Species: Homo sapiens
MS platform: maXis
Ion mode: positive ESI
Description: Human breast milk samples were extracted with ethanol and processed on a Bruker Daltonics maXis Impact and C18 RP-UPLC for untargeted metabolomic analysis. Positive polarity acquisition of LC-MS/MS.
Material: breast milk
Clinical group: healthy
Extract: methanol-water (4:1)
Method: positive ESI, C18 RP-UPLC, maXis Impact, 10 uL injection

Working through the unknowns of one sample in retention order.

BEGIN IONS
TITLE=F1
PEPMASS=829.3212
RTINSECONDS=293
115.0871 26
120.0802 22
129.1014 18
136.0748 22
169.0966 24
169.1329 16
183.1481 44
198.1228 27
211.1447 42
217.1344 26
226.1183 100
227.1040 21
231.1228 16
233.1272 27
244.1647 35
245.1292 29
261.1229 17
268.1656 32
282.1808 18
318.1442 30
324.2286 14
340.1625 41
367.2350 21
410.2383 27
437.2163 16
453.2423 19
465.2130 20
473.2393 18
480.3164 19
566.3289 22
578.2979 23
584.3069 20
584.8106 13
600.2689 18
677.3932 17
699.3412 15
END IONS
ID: Low-mass fragments fit 120.0802 C8H10N+, 115.0871 C5H11N2O+. Commonly read as 120.0802 (phenylalanine immonium), though other structures fit.

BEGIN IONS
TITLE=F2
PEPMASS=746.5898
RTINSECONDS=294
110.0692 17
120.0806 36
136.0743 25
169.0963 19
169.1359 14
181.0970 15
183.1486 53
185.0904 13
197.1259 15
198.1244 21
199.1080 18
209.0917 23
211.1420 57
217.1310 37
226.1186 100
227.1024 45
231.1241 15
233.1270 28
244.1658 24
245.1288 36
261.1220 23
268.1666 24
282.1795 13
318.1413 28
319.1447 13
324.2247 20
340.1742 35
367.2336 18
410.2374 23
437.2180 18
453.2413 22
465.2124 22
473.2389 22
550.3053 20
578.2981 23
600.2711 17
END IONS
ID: Low-mass fragments fit 120.0806 C8H10N+. Commonly read as 120.0806 (phenylalanine immonium), though other structures fit.

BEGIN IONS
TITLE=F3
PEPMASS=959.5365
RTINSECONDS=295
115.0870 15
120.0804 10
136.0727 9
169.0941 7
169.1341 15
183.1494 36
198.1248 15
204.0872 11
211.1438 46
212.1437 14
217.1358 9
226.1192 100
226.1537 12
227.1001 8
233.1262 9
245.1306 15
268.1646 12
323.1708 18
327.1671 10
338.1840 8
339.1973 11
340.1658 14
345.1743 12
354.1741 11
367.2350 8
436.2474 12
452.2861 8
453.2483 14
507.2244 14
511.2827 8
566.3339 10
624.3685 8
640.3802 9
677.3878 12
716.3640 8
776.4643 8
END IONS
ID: Low-mass fragments fit 169.1341 C9H17N2O+, 120.0804 C8H10N+, 115.0870 C5H11N2O+.

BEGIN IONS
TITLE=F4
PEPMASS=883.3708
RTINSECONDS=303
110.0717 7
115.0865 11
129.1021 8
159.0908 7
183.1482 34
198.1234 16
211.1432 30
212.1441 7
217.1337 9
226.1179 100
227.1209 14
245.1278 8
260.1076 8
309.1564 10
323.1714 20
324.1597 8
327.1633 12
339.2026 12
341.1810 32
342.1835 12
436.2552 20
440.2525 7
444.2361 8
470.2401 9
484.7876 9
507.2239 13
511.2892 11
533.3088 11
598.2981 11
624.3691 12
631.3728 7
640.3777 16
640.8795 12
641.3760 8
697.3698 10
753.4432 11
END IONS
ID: Low-mass fragments fit 159.0908 C10H11N2+, 115.0865 C5H11N2O+.

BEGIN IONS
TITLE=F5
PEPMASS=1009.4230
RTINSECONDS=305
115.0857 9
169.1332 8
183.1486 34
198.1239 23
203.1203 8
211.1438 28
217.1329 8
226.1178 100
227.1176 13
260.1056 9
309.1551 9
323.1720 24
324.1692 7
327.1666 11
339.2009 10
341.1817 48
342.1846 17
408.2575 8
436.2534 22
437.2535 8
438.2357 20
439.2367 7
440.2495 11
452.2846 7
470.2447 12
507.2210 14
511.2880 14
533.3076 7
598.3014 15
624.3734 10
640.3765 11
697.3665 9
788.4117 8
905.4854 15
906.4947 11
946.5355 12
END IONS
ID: Low-mass fragments fit 115.0857 C5H11N2O+.

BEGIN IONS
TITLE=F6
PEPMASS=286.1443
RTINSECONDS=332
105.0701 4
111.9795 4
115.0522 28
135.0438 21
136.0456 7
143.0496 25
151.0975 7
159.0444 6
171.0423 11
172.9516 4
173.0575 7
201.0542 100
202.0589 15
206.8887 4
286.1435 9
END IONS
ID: The ion is C17H20NO3+. Class: Benzodioxoles. A better scan would help confirm this. (p = 0.98).
Peaks: 286.1435 C17H20NO3+ precursor; 201.0542 C12H9O3+ (loss of C5H11N); 159.0444 C10H7O2+ (loss of C7H13NO); 143.0496 C10H7O+ (loss of C7H13NO2); 135.0438 C8H7O2+ (loss of C9H13NO); 105.0701 C8H9+ (loss of C9H11NO3)

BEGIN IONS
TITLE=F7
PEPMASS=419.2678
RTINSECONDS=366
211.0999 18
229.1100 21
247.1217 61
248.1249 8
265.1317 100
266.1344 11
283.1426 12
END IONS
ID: Candidate ion formulas, none certain: C19H39N4O4S+ (80% of fragment height).

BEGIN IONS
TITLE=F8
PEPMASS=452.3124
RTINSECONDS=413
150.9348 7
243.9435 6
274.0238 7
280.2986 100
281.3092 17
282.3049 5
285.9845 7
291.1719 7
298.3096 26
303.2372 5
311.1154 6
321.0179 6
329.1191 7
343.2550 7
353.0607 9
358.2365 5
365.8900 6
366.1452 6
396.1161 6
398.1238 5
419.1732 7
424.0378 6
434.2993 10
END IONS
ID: Tentative composition C22H47NO6P+. A better scan would help confirm this. (p = 0.78).
Peaks: 358.2365 C15H37NO6P+ (loss of C7H10); 298.3096 C19H40NO+ (loss of C3H7O5P); 291.1719 C14H28O4P+ (loss of C8H19NO2); 280.2986 C19H38N+ (loss of C3H9O6P)

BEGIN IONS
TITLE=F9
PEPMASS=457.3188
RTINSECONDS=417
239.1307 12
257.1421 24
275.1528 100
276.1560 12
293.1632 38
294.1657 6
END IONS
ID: Candidate ion formulas, none certain: C24H46N2O4P+ (75% of fragment height).

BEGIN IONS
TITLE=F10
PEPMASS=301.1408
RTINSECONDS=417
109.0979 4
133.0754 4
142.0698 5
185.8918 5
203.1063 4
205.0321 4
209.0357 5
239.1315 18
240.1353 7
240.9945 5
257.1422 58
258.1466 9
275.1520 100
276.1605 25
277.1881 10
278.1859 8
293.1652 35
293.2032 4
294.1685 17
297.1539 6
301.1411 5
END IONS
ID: The ion is C16H22NaO4+. This ion alone may not settle the call. Some main peaks are unassigned, so the spectrum may be mixed.

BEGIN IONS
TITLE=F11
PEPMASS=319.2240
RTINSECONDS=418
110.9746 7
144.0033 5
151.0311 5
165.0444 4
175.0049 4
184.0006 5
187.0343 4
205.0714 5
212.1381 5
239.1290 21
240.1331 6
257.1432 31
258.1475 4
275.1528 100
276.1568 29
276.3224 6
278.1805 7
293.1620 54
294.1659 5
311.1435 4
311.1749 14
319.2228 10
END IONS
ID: The ion is C18H32NaO3+. This ion alone may not settle the call. Some main peaks are unassigned, so the spectrum may be mixed.

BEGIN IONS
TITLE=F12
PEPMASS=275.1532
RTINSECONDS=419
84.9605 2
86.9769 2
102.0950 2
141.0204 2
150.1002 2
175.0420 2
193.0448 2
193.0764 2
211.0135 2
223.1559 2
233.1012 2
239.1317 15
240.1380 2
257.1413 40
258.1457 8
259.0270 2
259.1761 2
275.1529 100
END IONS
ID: Precursor loses H2O to 257.1413, 2 H2O to 239.1317.

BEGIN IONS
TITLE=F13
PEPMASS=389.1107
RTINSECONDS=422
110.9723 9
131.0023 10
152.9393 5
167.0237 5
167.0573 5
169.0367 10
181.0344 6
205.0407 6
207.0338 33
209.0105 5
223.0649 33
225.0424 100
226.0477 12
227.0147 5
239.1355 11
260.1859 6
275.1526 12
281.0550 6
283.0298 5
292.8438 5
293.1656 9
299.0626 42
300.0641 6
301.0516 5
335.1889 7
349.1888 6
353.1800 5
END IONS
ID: [M+H-H2O]+ of C20H17F3N2O4; a weak lead is floctafenine, O=C(OCC(O)CO)c1ccccc1Nc1ccnc2c(C(F)(F)F)cccc12 or something close to it. (p = 0.59).
Ranked candidates for C20H17F3N2O4 [M+H-H2O]+: 0.38 floctafenine, O=C(OCC(O)CO)c1ccccc1Nc1ccnc2c(C(F)(F)F)cccc12; 0.62 something else
Peaks: 281.0550 C18H8F3+ (loss of C2H8N2O3); 225.0424 C13H7NO3+•; 223.0649 C14H8FN2+ (loss of C6H8F2O3)

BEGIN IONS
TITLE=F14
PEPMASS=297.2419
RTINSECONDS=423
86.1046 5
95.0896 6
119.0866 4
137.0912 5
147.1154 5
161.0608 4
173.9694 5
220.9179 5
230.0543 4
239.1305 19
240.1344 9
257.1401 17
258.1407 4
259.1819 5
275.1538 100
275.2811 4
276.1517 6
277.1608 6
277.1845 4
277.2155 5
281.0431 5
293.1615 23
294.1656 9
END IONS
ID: Tentative composition C18H33O3+. A better scan would help confirm this. Some main peaks are unassigned, so the spectrum may be mixed.

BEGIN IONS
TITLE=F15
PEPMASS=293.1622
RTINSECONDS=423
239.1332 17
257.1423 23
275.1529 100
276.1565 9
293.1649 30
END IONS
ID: Candidate ion formulas, none certain: C11H25N4O3S+ (57% of fragment height).

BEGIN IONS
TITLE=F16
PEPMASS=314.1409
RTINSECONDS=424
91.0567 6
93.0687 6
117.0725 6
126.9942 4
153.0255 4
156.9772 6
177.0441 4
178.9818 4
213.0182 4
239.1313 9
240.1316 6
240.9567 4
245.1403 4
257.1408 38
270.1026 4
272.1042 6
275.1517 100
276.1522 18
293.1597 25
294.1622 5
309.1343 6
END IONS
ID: Tentative composition C18H20NO4+. A better scan would help confirm this. Some main peaks are unassigned, so the spectrum may be mixed.
